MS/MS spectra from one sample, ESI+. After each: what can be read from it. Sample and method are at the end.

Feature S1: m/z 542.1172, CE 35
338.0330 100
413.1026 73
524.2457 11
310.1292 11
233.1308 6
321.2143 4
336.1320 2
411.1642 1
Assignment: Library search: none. Ranked ion formulas (unconfirmed): C26H21N3NaO9+, score 0.26. Retention 1572 s.

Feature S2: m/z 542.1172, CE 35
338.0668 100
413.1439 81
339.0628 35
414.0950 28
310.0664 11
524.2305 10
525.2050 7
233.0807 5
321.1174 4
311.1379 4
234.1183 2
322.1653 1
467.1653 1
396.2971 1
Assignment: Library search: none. Ranked ion formulas (unconfirmed): C23H25KN3O10+, score 0.31. Retention 1572 s.

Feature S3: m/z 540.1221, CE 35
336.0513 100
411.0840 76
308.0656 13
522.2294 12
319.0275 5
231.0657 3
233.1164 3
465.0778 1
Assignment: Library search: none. Ranked ion formulas (unconfirmed): C29H22N3O6S+, score 0.13. Retention 1573 s.

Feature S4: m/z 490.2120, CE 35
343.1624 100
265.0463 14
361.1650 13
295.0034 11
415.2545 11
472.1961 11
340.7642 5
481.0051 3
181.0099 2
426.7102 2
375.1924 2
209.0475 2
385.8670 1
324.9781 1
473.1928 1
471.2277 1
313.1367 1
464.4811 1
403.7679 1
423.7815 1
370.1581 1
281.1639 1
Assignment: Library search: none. Ranked ion formulas (unconfirmed): C26H31F3N3OS+, score 0.35. Retention 1594 s.

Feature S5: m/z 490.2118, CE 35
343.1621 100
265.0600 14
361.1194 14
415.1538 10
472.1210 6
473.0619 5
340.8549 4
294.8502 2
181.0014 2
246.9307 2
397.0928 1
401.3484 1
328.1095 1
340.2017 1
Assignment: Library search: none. Ranked ion formulas (unconfirmed): C26H31F3N3OS+, score 0.53. If right, neutral C26H30F3N3OS, [M+H]+. If C26H31F3N3OS+: fragments: 361.1194 C19H19F2N2OS+, 265.0600 C13H11F2N2S+. Retention 1600 s.

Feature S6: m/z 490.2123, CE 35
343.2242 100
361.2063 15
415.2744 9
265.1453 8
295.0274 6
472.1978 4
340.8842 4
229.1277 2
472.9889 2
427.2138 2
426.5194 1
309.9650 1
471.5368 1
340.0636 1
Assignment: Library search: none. Ranked ion formulas (unconfirmed): C26H31F3N3OS+, score 0.84. If right, neutral C26H30F3N3OS, [M+H]+. Retention 1602 s.

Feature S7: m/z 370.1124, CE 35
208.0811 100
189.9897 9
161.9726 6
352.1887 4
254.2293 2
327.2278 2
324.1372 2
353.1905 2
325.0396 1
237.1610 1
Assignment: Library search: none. Ranked ion formulas (unconfirmed): C16H20NO9+, score 0.65. Retention 1619 s.

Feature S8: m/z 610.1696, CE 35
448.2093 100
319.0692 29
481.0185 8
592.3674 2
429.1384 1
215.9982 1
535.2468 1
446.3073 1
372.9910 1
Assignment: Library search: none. Ranked ion formulas (unconfirmed): C27H33NO13P+, score 0.34. Retention 1621 s.

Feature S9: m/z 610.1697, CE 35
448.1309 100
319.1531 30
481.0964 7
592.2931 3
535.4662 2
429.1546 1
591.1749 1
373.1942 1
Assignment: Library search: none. Ranked ion formulas (unconfirmed): C34H28NO10+, score 0.45. Retention 1626 s.

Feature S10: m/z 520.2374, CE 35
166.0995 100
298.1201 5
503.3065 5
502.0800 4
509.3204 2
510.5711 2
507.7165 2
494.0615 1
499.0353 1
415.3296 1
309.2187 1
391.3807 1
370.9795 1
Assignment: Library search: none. Ranked ion formulas (unconfirmed): C27H40NO5P2+, score 0.22. Retention 1663 s.

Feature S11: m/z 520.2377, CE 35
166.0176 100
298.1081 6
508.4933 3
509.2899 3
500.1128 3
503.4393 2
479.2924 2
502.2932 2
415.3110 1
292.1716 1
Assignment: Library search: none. Ranked ion formulas (unconfirmed): C27H40NO5P2+, score 0.10. Retention 1671 s.

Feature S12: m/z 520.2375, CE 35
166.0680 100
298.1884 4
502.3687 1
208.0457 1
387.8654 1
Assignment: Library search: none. No confident formula. Retention 1704 s.

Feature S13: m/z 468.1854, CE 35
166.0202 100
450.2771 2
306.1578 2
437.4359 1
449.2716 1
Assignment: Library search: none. No confident formula. Retention 1709 s.

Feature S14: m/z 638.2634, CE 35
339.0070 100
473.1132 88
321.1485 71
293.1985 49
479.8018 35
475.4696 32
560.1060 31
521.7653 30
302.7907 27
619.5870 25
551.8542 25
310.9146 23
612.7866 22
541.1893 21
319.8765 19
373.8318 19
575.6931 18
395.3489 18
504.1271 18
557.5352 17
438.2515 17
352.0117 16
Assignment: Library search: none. Ranked ion formulas (unconfirmed): C27H44NO16+, score 0.09. Retention 1709 s.

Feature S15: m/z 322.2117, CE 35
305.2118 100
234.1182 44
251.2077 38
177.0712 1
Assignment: Ion formula probably C17H28N3O3+. A better scan would help confirm this. Retention 1710 s.

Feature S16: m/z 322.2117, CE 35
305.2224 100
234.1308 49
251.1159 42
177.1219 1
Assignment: Ion formula probably C17H28N3O3+. A better scan would help confirm this. Much of the strong signal is not assigned to this ion. Retention 1712 s.

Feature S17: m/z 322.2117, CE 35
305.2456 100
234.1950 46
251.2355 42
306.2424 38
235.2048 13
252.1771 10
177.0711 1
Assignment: Ion formula probably C17H28N3O3+. A better scan would help confirm this. Much of the strong signal is not assigned to this ion. Retention 1713 s.

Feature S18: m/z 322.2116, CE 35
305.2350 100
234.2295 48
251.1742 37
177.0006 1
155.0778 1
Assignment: Ion formula probably C17H28N3O3+. A better scan would help confirm this. Much of the strong signal is not assigned to this ion. Retention 1714 s.

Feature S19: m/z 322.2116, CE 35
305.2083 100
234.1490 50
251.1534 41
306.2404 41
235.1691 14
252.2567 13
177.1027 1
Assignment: Ion formula probably C17H28N3O3+. A better scan would help confirm this. Retention 1714 s.

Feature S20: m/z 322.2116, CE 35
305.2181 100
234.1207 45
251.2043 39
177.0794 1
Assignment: Ion formula probably C17H28N3O3+. A better scan would help confirm this. Much of the strong signal is not assigned to this ion. Retention 1716 s.

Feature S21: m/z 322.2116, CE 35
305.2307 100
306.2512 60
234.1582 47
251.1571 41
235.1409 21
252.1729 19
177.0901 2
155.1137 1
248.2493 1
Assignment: Ion formula probably C17H28N3O3+. A better scan would help confirm this. Much of the strong signal is not assigned to this ion. Retention 1716 s.

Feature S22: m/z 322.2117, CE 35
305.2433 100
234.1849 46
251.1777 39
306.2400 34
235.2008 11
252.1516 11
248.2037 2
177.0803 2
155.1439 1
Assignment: Ion formula probably C17H28N3O3+. A better scan would help confirm this. Much of the strong signal is not assigned to this ion. Retention 1718 s.

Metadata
Listed for the study as a whole: Petroselinum crispum, blank sample
Acquired on: LTQ-FT (Thermo Fisher Scientific)
Sample metadata: tissue: root; treatment: cultivation shelf grown, 34S labeled; cultivar: Paramount; organism: Petroselinum crispum
Title: LC-MS analysis of parsley
